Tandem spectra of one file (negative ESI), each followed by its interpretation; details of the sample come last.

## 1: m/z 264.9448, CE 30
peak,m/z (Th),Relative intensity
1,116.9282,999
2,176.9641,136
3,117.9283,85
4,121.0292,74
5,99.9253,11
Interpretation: Reads as inorganic or metal-containing ion. (p = 0.80).

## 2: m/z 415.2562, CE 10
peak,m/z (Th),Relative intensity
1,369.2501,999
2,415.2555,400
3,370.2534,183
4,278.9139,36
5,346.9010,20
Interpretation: Best ion formula, uncertain: C19H35N4O6-. (p = 0.78).
Annotated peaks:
369.2501 = C18H33N4O4-
415.2555 = C19H35N4O6- precursor

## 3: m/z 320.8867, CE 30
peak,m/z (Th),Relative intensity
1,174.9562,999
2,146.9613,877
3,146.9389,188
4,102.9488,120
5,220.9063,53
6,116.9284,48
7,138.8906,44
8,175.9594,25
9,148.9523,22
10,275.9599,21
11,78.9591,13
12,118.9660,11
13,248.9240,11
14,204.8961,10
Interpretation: Reads as inorganic or metal-containing ion. (p = 0.80).

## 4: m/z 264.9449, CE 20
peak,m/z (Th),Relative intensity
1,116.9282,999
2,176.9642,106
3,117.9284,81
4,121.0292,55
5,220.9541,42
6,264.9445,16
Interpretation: Reads as inorganic or metal-containing ion. (p = 0.80).

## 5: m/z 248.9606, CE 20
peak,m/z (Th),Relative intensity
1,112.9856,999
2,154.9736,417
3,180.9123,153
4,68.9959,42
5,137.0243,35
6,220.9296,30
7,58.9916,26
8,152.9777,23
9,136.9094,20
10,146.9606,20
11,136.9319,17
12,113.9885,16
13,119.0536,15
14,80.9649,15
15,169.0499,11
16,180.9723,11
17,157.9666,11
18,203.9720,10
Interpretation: Reads as inorganic or metal-containing ion. (p = 0.80).

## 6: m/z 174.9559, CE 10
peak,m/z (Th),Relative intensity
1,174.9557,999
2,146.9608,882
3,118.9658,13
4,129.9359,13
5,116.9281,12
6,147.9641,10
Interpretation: Reads as inorganic or metal-containing ion. (p = 0.80).

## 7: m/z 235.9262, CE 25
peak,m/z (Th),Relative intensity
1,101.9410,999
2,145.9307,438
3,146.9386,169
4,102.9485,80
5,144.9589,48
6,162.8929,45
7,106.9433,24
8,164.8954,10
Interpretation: Reads as inorganic or metal-containing ion. (p = 0.80).

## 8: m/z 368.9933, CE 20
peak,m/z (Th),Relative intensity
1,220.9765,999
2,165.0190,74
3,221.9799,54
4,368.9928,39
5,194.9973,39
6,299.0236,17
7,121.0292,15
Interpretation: Reads as inorganic or metal-containing ion. (p = 0.80).

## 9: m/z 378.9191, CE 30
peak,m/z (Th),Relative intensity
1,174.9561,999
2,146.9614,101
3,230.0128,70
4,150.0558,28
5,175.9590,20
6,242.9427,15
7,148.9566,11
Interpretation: Reads as inorganic or metal-containing ion. (p = 0.80).

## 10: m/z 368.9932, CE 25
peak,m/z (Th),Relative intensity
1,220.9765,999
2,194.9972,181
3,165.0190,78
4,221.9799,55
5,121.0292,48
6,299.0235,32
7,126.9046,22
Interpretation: Reads as inorganic or metal-containing ion. (p = 0.80).

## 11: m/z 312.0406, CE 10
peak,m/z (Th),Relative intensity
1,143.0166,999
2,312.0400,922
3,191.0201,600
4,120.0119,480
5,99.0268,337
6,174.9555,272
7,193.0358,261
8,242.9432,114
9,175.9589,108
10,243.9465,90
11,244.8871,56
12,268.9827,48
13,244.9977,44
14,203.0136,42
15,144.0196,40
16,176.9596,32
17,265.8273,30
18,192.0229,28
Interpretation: No confident match or formula.

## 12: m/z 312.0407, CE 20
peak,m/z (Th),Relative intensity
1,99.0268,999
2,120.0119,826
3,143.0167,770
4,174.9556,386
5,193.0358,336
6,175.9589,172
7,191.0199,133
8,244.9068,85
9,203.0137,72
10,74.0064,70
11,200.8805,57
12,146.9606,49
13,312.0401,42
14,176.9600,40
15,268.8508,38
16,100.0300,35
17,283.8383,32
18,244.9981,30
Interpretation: No confident match or formula.

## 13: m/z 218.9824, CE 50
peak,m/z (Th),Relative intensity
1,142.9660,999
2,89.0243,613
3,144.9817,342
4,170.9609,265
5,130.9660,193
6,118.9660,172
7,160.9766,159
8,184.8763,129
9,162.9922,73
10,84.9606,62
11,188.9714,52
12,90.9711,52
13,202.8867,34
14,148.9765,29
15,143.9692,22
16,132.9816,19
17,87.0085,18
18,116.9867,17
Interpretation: Reads as inorganic or metal-containing ion. (p = 0.80).

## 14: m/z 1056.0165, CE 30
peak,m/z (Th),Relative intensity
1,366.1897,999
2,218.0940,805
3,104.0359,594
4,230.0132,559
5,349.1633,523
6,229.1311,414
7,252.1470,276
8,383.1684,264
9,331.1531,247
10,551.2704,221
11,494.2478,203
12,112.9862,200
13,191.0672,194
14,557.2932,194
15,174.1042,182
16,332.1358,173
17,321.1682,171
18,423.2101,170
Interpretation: Unassigned.

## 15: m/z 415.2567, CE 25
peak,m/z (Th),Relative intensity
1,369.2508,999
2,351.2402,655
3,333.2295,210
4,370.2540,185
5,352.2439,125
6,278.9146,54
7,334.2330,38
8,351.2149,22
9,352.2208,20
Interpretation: Best ion formula, uncertain: C19H35N4O6-. (p = 0.69).
Annotated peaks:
333.2295 = C18H29N4O2-
351.2402 = C18H31N4O3-
369.2508 = C18H33N4O4-

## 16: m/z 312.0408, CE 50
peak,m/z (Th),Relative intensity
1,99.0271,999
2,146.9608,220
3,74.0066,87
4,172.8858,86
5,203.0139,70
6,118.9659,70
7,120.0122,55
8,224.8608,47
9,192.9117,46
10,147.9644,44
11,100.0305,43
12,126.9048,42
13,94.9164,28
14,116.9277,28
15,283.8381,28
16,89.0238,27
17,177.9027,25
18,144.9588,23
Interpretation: Candidate ion formulas, none certain: C16H8F2N3S-, score 0.60. If right, neutral C16H9F2N3S, [M-H]-.

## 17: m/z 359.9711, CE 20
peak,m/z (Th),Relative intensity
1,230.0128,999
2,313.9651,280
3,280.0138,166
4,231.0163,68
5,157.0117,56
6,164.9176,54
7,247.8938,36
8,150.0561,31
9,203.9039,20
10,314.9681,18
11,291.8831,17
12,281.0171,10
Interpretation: Candidate ion formulas, none certain: C10H12Cl2NO7S-, score 0.14. Neutral losses: CH2O2 to 313.9651, SO3 to 280.0138.

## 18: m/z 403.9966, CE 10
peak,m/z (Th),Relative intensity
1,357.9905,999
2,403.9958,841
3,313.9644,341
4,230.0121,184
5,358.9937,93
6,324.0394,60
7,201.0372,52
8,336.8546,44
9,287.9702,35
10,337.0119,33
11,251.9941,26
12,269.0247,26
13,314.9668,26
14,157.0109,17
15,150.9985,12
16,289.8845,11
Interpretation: Candidate ion formulas, none certain: C13H11ClN3O8S-, score 0.08. Neutral losses: CH2O2 to 357.9905.

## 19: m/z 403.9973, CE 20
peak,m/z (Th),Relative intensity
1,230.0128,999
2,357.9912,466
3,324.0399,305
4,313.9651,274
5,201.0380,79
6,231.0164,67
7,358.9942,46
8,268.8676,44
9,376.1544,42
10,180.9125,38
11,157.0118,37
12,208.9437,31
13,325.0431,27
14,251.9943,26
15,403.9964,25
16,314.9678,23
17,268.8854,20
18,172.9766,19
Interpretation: Neutral losses: CH2O2 to 357.9912, SO3 to 324.0399.

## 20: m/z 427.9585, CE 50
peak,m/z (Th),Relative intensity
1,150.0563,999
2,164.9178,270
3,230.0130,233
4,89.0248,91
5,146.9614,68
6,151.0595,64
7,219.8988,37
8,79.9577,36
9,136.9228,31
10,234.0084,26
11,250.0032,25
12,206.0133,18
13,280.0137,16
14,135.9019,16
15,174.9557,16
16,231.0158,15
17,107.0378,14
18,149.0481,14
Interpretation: Reads as inorganic or metal-containing ion. This scan alone may not settle the call. (p = 0.78).

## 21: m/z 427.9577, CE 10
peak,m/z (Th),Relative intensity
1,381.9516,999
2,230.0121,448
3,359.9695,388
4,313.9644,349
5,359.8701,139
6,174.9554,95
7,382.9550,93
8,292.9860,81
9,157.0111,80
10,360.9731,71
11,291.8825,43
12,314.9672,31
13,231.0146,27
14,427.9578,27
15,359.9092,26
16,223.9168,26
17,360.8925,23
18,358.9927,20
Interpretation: Reads as inorganic or metal-containing ion. (p = 0.80).

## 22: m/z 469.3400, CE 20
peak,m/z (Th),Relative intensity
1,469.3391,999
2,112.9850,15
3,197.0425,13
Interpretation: Composition C24H45N4O5-; not identified further. This scan alone may not settle the call.

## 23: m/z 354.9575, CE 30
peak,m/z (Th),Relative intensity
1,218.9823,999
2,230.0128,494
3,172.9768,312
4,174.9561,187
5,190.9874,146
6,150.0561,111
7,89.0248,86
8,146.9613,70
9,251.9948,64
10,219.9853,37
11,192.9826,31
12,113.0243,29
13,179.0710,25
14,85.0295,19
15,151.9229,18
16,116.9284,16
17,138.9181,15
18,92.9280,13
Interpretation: Reads as inorganic or metal-containing ion. (p = 0.80).

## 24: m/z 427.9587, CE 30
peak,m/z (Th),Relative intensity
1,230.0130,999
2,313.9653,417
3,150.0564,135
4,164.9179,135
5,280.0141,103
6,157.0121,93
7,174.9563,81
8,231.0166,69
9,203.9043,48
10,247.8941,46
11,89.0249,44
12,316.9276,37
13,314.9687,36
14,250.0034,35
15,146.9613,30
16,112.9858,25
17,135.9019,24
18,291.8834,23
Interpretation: Reads as inorganic or metal-containing ion. This scan alone may not settle the call. (p = 0.77).

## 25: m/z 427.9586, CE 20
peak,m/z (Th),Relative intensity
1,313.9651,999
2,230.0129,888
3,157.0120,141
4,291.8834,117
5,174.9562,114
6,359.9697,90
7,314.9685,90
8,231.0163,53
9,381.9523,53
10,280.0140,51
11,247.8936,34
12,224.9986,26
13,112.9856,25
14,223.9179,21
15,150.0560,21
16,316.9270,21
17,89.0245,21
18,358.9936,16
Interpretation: Reads as inorganic or metal-containing ion. This scan alone may not settle the call. (p = 0.78).

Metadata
Species named by the depositors: Homo sapiens
Title: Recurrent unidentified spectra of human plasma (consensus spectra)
